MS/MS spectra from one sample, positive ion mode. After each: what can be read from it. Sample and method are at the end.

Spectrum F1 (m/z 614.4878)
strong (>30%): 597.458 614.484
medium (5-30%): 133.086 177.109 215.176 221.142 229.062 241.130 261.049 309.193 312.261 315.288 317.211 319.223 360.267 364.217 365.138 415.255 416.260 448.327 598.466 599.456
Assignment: Ion formula probably C31H68NO10+. A better scan would help confirm this. Observed at 6.7 min.
Assigned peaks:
  m/z 614.484 C31H68NO10+ (precursor)
  m/z 597.458 C31H65O10+ loss of NH3
  m/z 415.255 C18H39O10+
  m/z 319.223 C20H31O3+
  m/z 317.211 C20H29O3+
  m/z 315.288 C19H39O3+
  m/z 215.176 C16H23+
  m/z 177.109 C8H17O4+
  m/z 133.086 C6H13O3+

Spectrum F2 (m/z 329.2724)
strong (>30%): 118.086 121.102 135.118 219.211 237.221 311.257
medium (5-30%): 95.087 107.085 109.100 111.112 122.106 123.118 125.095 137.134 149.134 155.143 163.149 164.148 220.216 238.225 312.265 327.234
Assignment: Likely the lipid MG 16:1 (C19H36O4, [M+H]+). Observed at 6.8 min.
Assigned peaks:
  m/z 311.257 C19H35O3+ loss of H2O
  m/z 237.221 C16H29O+ loss of C3H8O3
  m/z 219.211 C16H27+
  m/z 163.149 C12H19+
  m/z 155.143 C10H19O+
  m/z 125.095 C8H13O+
  m/z 123.118 C9H15+
  m/z 121.102 C9H13+
  m/z 109.100 C8H13+
  m/z 107.085 C8H11+
  m/z 95.087 C7H11+

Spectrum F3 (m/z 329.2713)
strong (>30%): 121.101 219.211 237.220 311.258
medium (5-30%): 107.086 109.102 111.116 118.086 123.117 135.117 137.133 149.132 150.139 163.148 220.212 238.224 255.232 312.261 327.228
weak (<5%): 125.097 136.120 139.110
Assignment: Likely the lipid MG 16:1 (C19H36O4, [M+H]+). Observed at 6.8 min.
Assigned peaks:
  m/z 311.258 C19H35O3+ loss of H2O
  m/z 255.232 C16H31O2+ loss of C3H6O2
  m/z 237.220 C16H29O+ loss of C3H8O3
  m/z 219.211 C16H27+
  m/z 163.148 C12H19+
  m/z 149.132 C11H17+
  m/z 139.110 C9H15O+
  m/z 137.133 C10H17+
  m/z 135.117 C10H15+
  m/z 125.097 C8H13O+
  m/z 123.117 C9H15+
  m/z 121.101 C9H13+
  m/z 111.116 C8H15+
  m/z 109.102 C8H13+
  m/z 107.086 C8H11+

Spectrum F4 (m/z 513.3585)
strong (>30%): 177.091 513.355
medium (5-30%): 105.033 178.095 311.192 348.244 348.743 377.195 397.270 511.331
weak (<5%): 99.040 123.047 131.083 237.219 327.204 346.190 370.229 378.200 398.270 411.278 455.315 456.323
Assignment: Ion formula probably C32H49O5+. Observed at 6.8 min.
Assigned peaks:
  m/z 513.355 C32H49O5+ (precursor)
  m/z 397.270 C26H37O3+
  m/z 237.219 C16H29O+
  m/z 177.091 C11H13O2+
  m/z 105.033 C7H5O+

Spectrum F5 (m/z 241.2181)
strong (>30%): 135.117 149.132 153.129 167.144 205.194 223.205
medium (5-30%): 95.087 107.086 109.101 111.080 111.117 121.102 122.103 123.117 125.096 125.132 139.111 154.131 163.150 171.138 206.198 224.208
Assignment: C15H29O2+; most likely C15H28O2 as [M+H]+. No structure assigned. Observed at 6.8 min.
Assigned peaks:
  m/z 223.205 C15H27O+ loss of H2O
  m/z 205.194 C15H25+ loss of 2 H2O
  m/z 171.138 C10H19O2+ loss of C5H10
  m/z 167.144 C11H19O+ loss of C4H10O
  m/z 139.111 C9H15O+
  m/z 125.132 C9H17+
  m/z 125.096 C8H13O+
  m/z 123.117 C9H15+
  m/z 121.102 C9H13+
  m/z 111.117 C8H15+
  m/z 111.080 C7H11O+
  m/z 109.101 C8H13+
  m/z 107.086 C8H11+
  m/z 95.087 C7H11+

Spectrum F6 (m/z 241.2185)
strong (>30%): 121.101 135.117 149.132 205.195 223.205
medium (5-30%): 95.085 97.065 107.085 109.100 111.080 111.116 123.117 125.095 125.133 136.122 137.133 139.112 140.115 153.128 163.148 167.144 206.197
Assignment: C15H29O2+; most likely C15H28O2 as [M+H]+. No structure assigned. Observed at 6.9 min.
Assigned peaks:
  m/z 223.205 C15H27O+ loss of H2O
  m/z 205.195 C15H25+ loss of 2 H2O
  m/z 167.144 C11H19O+ loss of C4H10O
  m/z 163.148 C12H19+ loss of C3H10O2
  m/z 153.128 C10H17O+ loss of C5H12O
  m/z 139.112 C9H15O+
  m/z 137.133 C10H17+
  m/z 125.133 C9H17+
  m/z 125.095 C8H13O+
  m/z 123.117 C9H15+
  m/z 121.101 C9H13+
  m/z 111.116 C8H15+
  m/z 111.080 C7H11O+
  m/z 109.100 C8H13+
  m/z 107.085 C8H11+
  m/z 97.065 C6H9O+
  m/z 95.085 C7H11+

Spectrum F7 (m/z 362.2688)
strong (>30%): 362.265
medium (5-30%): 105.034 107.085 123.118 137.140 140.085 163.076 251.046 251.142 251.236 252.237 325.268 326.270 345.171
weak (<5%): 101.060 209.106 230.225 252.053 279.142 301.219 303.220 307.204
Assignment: Ion formula probably C22H36NO3+. A better scan would help confirm this. Observed at 7.0 min.

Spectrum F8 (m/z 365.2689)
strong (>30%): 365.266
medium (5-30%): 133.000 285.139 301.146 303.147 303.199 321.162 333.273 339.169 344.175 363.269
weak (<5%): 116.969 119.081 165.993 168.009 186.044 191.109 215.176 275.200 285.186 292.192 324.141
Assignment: Ion formula probably C20H38NaO4+. This ion alone may not settle the call. Observed at 7.0 min.

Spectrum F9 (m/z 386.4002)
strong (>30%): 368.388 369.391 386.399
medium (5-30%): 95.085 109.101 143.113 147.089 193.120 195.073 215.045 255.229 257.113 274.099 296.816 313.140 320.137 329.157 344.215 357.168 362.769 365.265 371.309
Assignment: Ion formula probably C24H52NO2+. Observed at 7.1 min.
Assigned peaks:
  m/z 386.399 C24H52NO2+ (precursor)
  m/z 368.388 C24H50NO+ loss of H2O
  m/z 109.101 C8H13+
  m/z 95.085 C7H11+

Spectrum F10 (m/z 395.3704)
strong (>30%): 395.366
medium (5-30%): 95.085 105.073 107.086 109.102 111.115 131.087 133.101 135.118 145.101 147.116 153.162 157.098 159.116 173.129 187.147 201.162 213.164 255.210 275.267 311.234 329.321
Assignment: C29H47+; most likely C29H50O2 as [M+H-2H2O]+. No structure assigned. Likely class: Steroids and steroid derivatives. A better scan would help confirm this. Observed at 7.2 min.
Assigned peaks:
  m/z 395.366 C29H47+ (precursor)
  m/z 329.321 C24H41+ loss of C5H6
  m/z 255.210 C19H27+
  m/z 213.164 C16H21+
  m/z 201.162 C15H21+
  m/z 187.147 C14H19+
  m/z 159.116 C12H15+
  m/z 153.162 C11H21+
  m/z 147.116 C11H15+
  m/z 145.101 C11H13+
  m/z 135.118 C10H15+
  m/z 133.101 C10H13+
  m/z 111.115 C8H15+
  m/z 109.102 C8H13+
  m/z 107.086 C8H11+
  m/z 95.085 C7H11+

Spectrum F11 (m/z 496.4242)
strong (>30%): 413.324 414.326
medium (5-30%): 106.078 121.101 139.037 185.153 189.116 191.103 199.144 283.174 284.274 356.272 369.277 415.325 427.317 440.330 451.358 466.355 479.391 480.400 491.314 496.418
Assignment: Ion formula probably C26H58NO7+. A better scan would help confirm this. Some main peaks are unassigned, so the spectrum may be mixed. Observed at 7.4 min.

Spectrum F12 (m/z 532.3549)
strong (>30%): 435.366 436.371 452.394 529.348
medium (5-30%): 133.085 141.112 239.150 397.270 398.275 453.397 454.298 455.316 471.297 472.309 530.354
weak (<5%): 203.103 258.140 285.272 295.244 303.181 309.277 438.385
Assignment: Ion formula probably C24H54NO9S+. A better scan would help confirm this. Observed at 7.5 min.

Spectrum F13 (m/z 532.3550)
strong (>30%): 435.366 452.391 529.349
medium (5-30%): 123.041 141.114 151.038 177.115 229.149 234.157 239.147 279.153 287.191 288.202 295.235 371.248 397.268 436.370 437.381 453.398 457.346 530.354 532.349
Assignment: Ion formula probably C24H54NO9S+. A better scan would help confirm this. Observed at 7.5 min.

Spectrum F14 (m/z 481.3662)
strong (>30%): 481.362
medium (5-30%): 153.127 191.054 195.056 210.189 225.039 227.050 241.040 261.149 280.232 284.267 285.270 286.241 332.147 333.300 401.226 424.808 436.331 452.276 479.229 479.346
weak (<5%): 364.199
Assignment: Ion formula probably C32H49O3+. This ion alone may not settle the call. Observed at 7.7 min.

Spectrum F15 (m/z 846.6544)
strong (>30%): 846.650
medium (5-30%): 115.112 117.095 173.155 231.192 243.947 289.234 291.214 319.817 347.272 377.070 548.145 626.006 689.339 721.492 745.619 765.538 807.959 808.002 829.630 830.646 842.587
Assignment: Ion formula probably C43H92NO14+. A better scan would help confirm this. Observed at 7.7 min.

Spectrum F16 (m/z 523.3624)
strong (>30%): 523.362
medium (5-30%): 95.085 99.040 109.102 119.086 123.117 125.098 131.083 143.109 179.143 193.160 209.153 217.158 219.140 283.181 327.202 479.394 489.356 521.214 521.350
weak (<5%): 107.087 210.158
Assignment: Composition C28H52NaO7+; not identified further. This ion alone may not settle the call. Observed at 7.8 min.

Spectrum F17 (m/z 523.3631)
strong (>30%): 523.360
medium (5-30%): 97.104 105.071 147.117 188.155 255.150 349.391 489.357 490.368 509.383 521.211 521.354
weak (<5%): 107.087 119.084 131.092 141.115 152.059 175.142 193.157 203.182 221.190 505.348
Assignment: Ion formula probably C28H52NaO7+. This ion alone may not settle the call. Observed at 7.8 min.

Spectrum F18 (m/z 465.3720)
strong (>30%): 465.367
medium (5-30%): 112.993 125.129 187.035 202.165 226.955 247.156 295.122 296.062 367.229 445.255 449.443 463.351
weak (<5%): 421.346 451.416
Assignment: Ion formula probably C30H50NaO2+. This ion alone may not settle the call. Observed at 8.6 min.

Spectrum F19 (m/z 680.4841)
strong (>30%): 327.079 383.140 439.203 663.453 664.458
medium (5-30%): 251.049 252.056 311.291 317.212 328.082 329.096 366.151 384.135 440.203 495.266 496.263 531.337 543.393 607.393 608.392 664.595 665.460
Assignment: [M+NH4]+ of C42H63O4P, probably Tris(2,4-di-tert-butylphenyl)phosphate, CC(C)(C)c1ccc(OP(=O)(Oc2ccc(C(C)(C)C)cc2C(C)(C)C)Oc2ccc(C(C)(C)C)cc2C(C)(C)C)c(C(C)(C)C)c1. Observed at 8.7 min.
Ranked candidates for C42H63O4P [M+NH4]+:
  Tris(2,4-di-tert-butylphenyl)phosphate, CC(C)(C)c1ccc(OP(=O)(Oc2ccc(C(C)(C)C)cc2C(C)(C)C)Oc2ccc(C(C)(C)C)cc2C(C)(C)C)c(C(C)(C)C)c1 (0.81)
  something else (0.19)
Assigned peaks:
  m/z 663.453 C42H64O4P+ loss of NH3
  m/z 607.393 C38H56O4P+ loss of C4H11N
  m/z 496.263 C29H39NO4P+
  m/z 495.266 C30H40O4P+
  m/z 439.203 C26H32O4P+
  m/z 384.135 C21H23NO4P+
  m/z 383.140 C22H24O4P+

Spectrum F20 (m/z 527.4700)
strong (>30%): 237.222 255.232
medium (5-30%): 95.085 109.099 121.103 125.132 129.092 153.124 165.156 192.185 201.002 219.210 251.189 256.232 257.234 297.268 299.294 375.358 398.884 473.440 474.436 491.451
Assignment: Ion formula probably C32H63O5+. Observed at 8.7 min.
Assigned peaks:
  m/z 299.294 C19H39O2+
  m/z 255.232 C16H31O2+
  m/z 237.222 C16H29O+
  m/z 219.210 C16H27+
  m/z 129.092 C7H13O2+
  m/z 125.132 C9H17+
  m/z 109.099 C8H13+
  m/z 95.085 C7H11+

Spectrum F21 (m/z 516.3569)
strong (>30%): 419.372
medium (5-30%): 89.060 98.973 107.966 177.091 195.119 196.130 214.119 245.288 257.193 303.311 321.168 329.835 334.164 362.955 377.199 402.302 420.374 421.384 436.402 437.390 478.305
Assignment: [M+NH4]+ of C24H50O8S; a weak lead is CCCCCCCCCCCCCCCCOCCOCCOCCOCCOS(=O)(=O)O or something close to it. Likely class: Organic sulfuric acids and derivatives. A better scan would help confirm this. Observed at 8.8 min.
Ranked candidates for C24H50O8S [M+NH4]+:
  CCCCCCCCCCCCCCCCOCCOCCOCCOCCOS(=O)(=O)O (0.54)
  something else (0.46)
Assigned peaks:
  m/z 419.372 C24H51O5+ loss of H3NO3S
  m/z 402.302 C22H44NO3S+
  m/z 257.193 C15H29OS+
  m/z 195.119 C12H19S+
  m/z 177.091 C11H13O2+
  m/z 98.973 H3O4S+
  m/z 89.060 C4H9O2+

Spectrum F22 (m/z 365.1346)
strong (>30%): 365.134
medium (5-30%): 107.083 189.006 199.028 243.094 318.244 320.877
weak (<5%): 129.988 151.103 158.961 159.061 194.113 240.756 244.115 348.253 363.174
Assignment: Ion formula probably C20H22NaO5+. A better scan would help confirm this. Observed at 9.4 min.

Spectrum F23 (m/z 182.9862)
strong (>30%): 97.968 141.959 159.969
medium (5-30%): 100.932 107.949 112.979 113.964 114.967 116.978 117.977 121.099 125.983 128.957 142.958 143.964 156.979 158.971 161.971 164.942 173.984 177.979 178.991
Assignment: Likely inorganic or metal-containing ion. Observed at 10.0 min.

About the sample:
Sample origin: Homo sapiens
Mass spectrometer: maXis
Material: skin swab
Project: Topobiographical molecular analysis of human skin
